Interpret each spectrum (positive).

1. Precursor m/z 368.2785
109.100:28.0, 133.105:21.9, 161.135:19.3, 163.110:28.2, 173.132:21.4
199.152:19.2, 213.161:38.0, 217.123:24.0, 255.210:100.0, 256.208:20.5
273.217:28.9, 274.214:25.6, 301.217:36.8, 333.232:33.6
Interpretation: Tentative composition C21H38NO4+. It comes off at 6.2 min.

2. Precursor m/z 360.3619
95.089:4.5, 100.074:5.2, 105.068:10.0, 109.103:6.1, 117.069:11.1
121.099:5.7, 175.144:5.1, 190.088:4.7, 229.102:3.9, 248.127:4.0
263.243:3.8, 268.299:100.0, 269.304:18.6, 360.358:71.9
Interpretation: Ranked ion formulas (unconfirmed): C25H46N+ (35% of fragment height). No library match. It comes off at 7.2 min.

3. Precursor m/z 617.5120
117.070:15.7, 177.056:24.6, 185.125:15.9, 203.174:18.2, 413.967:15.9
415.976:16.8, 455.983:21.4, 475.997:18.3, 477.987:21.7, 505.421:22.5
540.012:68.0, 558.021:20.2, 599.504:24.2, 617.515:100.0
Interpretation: Tentative composition C39H69O5+. Much of the strong signal is not assigned to this ion. It comes off at 8.6 min.

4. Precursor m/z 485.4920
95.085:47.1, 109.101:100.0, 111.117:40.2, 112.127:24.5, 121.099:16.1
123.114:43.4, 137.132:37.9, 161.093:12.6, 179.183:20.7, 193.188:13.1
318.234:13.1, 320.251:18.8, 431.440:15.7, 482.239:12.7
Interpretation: By mass alone: 137.132 C10H17+, 111.117 C8H15+, 109.101 C8H13+. No formula scored well. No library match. It comes off at 9.5 min.

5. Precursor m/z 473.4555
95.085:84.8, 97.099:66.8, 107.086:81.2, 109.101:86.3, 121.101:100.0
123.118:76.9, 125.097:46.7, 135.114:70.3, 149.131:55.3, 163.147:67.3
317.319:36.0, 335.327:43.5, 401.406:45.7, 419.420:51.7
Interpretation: Likely formula C29H60O4 ([M+H]+, ion C29H61O4+). Much of the strong signal is not assigned to this ion. It comes off at 9.0 min.

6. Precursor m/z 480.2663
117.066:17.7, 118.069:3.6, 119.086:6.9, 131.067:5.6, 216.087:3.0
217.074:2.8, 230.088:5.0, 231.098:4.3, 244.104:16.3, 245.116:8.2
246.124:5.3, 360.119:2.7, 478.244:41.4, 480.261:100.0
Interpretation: By mass alone: 119.086 C9H11+. No formula scored well. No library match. It comes off at 7.6 min.

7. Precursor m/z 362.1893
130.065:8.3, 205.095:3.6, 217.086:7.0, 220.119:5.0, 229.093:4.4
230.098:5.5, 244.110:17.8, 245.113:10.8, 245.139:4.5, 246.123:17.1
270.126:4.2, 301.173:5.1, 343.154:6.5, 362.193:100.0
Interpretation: No formula scored well. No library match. It comes off at 6.0 min.

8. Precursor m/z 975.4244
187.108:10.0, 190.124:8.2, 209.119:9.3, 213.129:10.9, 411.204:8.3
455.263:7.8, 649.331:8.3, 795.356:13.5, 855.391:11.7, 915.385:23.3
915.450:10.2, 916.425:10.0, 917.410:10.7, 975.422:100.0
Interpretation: Precursor loses C6H12O6 to 795.356. No formula scored well. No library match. It comes off at 6.4 min.

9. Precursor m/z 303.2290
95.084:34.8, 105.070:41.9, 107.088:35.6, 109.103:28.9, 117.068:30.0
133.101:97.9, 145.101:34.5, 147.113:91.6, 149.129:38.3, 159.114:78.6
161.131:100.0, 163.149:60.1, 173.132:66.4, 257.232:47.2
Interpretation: Tentative composition C20H31O2+. Much of the strong signal is not assigned to this ion. It comes off at 6.7 min.

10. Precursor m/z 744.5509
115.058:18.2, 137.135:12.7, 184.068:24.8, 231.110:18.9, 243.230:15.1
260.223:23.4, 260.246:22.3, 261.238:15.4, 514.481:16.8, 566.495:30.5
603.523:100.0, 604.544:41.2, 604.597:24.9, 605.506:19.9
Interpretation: Tentative composition C41H79NO8P+. It comes off at 7.9 min.
Peak assignments: 243.230: C15H31O2+ | 260.223: C14H30NO3+ | 514.481: C31H64NO4+ | 604.544: C35H75NO4P+ | 605.506: C38H70O3P+

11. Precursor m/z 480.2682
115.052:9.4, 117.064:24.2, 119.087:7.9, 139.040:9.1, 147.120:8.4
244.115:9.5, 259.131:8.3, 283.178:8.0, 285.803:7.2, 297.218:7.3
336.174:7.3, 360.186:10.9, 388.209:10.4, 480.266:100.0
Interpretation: By mass alone: 117.064 C4H9N2O2+. No formula scored well. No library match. It comes off at 7.0 min.

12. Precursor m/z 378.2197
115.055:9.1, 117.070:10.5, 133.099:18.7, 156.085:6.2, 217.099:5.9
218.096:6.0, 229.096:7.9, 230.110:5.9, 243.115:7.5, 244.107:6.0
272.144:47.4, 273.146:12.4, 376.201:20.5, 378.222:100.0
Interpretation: By mass alone: 117.070 C9H9+. No formula scored well. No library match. It comes off at 6.8 min.

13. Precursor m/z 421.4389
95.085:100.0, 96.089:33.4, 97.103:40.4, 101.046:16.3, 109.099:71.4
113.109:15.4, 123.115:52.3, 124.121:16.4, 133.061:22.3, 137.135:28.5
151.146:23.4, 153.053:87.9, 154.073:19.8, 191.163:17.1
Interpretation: By mass alone: 113.109 C6H13N2+, 95.085 C7H11+. No formula scored well. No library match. It comes off at 9.0 min.

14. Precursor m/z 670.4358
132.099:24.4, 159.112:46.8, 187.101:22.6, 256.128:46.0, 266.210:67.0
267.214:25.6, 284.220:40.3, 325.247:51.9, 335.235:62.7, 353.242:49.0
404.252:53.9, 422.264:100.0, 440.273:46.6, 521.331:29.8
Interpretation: [M+H]+ of C33H59N5O9; a weak lead is Stephensiolide I, CCCCCCCCCCCC(=O)NC1C(=O)NC(CO)C(=O)NC(CO)C(=O)NC(C(C)C)C(=O)NC(C(C)CC)C(=O)OC1C or something close to it. It comes off at 6.5 min.
Peak assignments: 159.112: C7H15N2O2+ | 256.128: C11H18N3O4+ | 266.210: C16H28NO2+ | 521.331: C27H45N4O6+
Candidates for C33H59N5O9 [M+H]+, with the chance of each: Stephensiolide I, CCCCCCCCCCCC(=O)NC1C(=O)NC(CO)C(=O)NC(CO)C(=O)NC(C(C)C)C(=O)NC(C(C)CC)C(=O)OC1C, p=26% | none of these, p=74%

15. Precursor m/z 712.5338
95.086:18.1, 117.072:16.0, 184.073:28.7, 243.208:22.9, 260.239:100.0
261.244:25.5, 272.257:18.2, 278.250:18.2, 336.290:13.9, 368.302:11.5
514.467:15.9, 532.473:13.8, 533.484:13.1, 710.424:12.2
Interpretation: Tentatively the lipid HexCer 34:3;O3 (C40H73NO9, [M+H]+). It comes off at 7.7 min.
Peak assignments: 95.086: C7H11+ | 243.208: C18H27+ | 260.239: C18H30N+ | 272.257: C16H34NO2+ | 278.250: C18H32NO+ | 336.290: C21H38NO2+ | 532.473: C34H62NO3+

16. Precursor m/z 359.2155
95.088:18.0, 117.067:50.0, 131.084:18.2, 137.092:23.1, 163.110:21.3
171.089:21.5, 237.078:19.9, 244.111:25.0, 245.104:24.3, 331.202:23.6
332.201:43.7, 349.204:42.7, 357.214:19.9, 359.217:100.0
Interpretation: No formula scored well. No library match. It comes off at 5.5 min.

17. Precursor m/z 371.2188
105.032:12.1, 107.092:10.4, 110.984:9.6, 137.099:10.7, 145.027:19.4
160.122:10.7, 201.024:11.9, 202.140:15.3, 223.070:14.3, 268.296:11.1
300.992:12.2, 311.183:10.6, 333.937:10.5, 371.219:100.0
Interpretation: Tentative composition C21H32NaO4+. It comes off at 5.9 min.

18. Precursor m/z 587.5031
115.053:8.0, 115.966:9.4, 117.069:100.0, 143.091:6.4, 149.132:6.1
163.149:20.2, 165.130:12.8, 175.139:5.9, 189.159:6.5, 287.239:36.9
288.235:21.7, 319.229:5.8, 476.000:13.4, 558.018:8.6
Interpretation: Tentative composition C38H67O4+. It comes off at 9.3 min.
Peak assignments: 115.053: C9H7+ | 117.069: C9H9+ | 149.132: C11H17+ | 163.149: C12H19+ | 287.239: C20H31O+ | 319.229: C20H31O3+

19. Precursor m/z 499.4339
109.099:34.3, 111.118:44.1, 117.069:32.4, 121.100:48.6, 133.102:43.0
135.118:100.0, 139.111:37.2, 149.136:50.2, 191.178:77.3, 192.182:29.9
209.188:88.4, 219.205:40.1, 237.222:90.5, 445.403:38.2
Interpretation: Likely formula C30H58O5 ([M+H]+, ion C30H59O5+). It comes off at 8.3 min.
Peak assignments: 111.118: C8H15+ | 117.069: C9H9+ | 121.100: C9H13+ | 133.102: C10H13+ | 135.118: C10H15+ | 139.111: C9H15O+ | 191.178: C14H23+ | 237.222: C16H29O+ | 445.403: C30H53O2+ loss of 3 H2O

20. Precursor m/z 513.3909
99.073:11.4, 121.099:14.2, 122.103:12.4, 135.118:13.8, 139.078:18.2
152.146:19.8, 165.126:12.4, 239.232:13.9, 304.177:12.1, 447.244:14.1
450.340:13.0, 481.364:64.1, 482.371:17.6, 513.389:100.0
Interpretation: Precursor loses CH4O to 481.364. By mass alone: 135.118 C10H15+. No formula scored well. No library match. It comes off at 9.2 min.

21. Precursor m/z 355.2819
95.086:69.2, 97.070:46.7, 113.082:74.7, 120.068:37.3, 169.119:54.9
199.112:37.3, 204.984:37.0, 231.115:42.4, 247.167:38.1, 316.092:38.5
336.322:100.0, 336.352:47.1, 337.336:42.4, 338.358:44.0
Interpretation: By mass alone: 95.086 C7H11+. No formula scored well. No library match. It comes off at 7.0 min.

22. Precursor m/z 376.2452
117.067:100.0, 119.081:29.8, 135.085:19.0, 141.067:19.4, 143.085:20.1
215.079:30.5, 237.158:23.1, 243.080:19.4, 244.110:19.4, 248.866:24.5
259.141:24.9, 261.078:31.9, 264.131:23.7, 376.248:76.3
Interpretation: Ion formula C20H35NNaO4+; adduct and structure open. Another ion of the same compound would help confirm this. Much of the strong signal is not assigned to this ion. It comes off at 6.1 min.

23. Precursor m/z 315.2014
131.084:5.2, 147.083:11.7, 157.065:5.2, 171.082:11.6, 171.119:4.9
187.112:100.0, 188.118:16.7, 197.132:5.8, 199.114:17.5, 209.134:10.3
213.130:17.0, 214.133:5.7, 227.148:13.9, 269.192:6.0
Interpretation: Ranked ion formulas (unconfirmed): C14H27N4O4+ (46% of fragment height). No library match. It comes off at 5.8 min.

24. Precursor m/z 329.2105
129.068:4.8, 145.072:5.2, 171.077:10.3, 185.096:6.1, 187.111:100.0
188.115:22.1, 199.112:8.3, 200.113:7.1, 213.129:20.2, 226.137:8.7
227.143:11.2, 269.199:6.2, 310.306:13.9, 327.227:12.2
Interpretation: Likely formula C21H28O3 ([M+H]+, ion C21H29O3+). Class: Prenol lipids. It comes off at 6.7 min.
Peak assignments: 185.096: C13H13O+ | 187.111: C13H15O+ | 199.112: C14H15O+ | 213.129: C15H17O+ | 227.143: C16H19O+
Candidates for C21H28O3 [M+H]+, with the chance of each: methyl 7-oxodehydroabietate, COC(=O)C1(C)CCCC2(C)c3ccc(C(C)C)cc3C(=O)CC12, p=29% | none of these, p=71%

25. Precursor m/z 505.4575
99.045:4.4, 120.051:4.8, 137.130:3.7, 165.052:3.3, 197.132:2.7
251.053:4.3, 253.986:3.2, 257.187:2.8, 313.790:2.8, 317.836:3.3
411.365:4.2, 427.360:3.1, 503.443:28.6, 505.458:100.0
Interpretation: By mass alone: 99.045 C5H7O2+. No formula scored well. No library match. It comes off at 9.0 min.

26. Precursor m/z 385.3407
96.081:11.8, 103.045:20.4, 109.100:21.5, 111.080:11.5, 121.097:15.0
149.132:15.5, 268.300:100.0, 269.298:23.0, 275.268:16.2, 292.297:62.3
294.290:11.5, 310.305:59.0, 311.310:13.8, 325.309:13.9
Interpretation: By mass alone: 96.081 C6H10N+. No formula scored well. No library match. It comes off at 6.6 min.

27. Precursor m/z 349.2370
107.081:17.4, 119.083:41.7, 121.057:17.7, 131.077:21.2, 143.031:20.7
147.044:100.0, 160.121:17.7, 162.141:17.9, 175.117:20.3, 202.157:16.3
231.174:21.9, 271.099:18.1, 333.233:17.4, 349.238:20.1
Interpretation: Tentative composition C21H33O4+. Much of the strong signal is not assigned to this ion. It comes off at 6.1 min.

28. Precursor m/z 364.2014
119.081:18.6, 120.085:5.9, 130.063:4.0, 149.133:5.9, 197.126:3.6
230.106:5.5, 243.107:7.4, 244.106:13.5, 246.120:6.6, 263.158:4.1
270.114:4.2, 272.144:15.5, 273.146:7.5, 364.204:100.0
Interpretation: By mass alone: 149.133 C11H17+, 119.081 C4H11N2O2+. No formula scored well. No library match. It comes off at 5.6 min.

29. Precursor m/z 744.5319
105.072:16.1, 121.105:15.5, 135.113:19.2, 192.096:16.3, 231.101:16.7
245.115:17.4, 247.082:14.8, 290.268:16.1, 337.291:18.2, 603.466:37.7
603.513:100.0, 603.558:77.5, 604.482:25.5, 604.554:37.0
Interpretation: Precursor loses C2H8NO4P to 603.513. No formula scored well. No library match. It comes off at 8.1 min.

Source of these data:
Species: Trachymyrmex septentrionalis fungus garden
MS platform: maXis
Extract: dichloromethane-methanol 2:1
Latitude and longitude as deposited: 34.92 N, 79.35 W
Method: reverse phase C18, ESI positive, maXis Q-TOF
Material: fungus garden
Data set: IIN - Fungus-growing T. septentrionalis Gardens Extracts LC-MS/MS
